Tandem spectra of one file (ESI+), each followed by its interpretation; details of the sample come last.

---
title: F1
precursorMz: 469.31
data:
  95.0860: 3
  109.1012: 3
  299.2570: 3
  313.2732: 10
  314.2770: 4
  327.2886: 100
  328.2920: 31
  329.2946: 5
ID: Best ion formula, uncertain: C22H47NO7P+. What was isolated is the M+1 isotope of that ion. Retention time: 949 s.

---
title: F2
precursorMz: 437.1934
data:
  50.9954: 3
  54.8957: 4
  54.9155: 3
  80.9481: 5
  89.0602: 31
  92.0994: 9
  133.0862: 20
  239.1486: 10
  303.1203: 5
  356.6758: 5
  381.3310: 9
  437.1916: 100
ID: Fragments with one fitting formula: 133.0862 C6H13O3+, 89.0602 C4H9O2+. No confident formula. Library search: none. Retention time: 950 s.

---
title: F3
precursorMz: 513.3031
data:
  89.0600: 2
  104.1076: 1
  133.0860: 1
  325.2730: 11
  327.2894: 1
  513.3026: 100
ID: Fragments with one fitting formula: 104.1076 C5H14NO+, 89.0600 C4H9O2+. No confident formula. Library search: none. Retention time: 959 s.

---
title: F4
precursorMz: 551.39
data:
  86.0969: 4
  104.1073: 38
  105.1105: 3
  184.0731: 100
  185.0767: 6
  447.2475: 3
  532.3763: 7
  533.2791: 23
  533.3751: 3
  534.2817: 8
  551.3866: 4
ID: Tentatively the lipid LPC 20:1 (C28H56NO7P, [M+H]+). What was isolated is the M+1 isotope of that ion. Retention time: 959 s.

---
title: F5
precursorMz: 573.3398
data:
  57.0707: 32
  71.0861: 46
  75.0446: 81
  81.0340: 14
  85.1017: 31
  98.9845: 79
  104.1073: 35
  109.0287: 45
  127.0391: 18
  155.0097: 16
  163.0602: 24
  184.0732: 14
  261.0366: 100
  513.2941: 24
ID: Fragments with one fitting formula: 127.0391 C6H7O3+, 109.0287 C6H5O2+, 104.1073 C5H14NO+, 85.1017 C6H13+, 81.0340 C5H5O+, 75.0446 C3H7O2+, 71.0861 C5H11+. No confident formula. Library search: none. Retention time: 960 s.

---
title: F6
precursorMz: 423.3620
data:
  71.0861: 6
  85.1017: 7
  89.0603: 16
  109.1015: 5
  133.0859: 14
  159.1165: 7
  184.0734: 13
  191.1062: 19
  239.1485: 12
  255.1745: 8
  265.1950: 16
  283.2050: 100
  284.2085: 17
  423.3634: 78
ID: Fragments with one fitting formula: 133.0859 C6H13O3+, 109.1015 C8H13+, 89.0603 C4H9O2+, 85.1017 C6H13+, 71.0861 C5H11+. No confident formula. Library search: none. Retention time: 962 s.

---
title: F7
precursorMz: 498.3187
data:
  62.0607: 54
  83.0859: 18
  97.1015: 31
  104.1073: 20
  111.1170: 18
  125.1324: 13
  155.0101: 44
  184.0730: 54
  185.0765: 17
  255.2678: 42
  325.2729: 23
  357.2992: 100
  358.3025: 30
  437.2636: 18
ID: Fragments with one fitting formula: 125.1324 C9H17+, 111.1170 C8H15+, 104.1073 C5H14NO+, 97.1015 C7H13+, 83.0859 C6H11+, 62.0607 C2H8NO+. No confident formula. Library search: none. Retention time: 965 s.

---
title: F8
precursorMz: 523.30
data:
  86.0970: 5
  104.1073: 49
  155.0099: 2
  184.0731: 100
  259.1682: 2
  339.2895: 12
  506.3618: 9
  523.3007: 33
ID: Fragments with one fitting formula: 104.1073 C5H14NO+, 86.0970 C5H12N+. No confident formula. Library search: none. Retention time: 972 s.

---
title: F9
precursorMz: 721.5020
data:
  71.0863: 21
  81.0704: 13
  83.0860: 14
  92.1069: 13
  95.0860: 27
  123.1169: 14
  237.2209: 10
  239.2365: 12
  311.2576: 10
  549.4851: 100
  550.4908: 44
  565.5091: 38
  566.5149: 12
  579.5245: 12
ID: Fragments with one fitting formula: 123.1169 C9H15+, 95.0860 C7H11+, 83.0860 C6H11+, 81.0704 C6H9+, 71.0863 C5H11+. No confident formula. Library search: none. Retention time: 976 s.

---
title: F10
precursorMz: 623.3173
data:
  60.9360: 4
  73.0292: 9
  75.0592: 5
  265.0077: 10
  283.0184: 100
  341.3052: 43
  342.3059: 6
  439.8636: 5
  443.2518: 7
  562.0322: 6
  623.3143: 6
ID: Fragments with one fitting formula: 73.0292 C3H5O2+. No confident formula. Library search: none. Retention time: 976 s.

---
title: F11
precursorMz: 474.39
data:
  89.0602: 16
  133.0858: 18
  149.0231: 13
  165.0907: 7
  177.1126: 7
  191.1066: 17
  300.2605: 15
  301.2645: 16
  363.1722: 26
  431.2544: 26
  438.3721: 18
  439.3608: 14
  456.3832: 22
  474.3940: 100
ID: Fragments with one fitting formula: 89.0602 C4H9O2+. No confident formula. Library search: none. Retention time: 978 s.

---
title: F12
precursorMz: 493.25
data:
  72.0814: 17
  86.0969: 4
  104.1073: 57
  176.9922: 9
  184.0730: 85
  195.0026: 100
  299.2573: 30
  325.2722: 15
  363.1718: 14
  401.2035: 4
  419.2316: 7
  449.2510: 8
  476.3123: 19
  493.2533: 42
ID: Fragments with one fitting formula: 104.1073 C5H14NO+, 72.0814 C4H10N+. No confident formula. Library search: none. Retention time: 982 s.

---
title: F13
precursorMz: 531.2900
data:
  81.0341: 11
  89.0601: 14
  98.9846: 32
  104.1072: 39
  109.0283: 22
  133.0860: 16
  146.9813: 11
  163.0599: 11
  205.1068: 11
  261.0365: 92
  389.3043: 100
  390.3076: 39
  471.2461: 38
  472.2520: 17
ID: Fragments with one fitting formula: 133.0860 C6H13O3+, 109.0283 C6H5O2+, 104.1072 C5H14NO+, 89.0601 C4H9O2+, 81.0341 C5H5O+. No confident formula. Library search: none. Retention time: 984 s.

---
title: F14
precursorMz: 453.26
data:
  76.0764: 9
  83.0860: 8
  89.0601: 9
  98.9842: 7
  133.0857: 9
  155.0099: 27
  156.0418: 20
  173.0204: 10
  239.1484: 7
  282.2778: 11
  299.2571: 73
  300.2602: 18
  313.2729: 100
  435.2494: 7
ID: Fragments with one fitting formula: 89.0601 C4H9O2+, 83.0860 C6H11+, 76.0764 C3H10NO+. No confident formula. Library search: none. Retention time: 984 s.

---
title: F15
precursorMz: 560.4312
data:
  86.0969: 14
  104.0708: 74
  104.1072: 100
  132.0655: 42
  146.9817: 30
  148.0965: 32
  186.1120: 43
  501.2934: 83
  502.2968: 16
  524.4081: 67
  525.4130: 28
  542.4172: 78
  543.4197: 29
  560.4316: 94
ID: Fragments with one fitting formula: 132.0655 C5H10NO3+, 104.1072 C5H14NO+, 104.0708 C4H10NO2+, 86.0969 C5H12N+. No confident formula. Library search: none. Retention time: 986 s.

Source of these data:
Species: Theonella swinhoei
Mass spectrometer: Q Exactive
Preparation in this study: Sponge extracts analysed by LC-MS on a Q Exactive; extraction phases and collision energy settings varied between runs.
This injection: material: sponge tissue
Title: Theonella swinhoei (white chemotype)
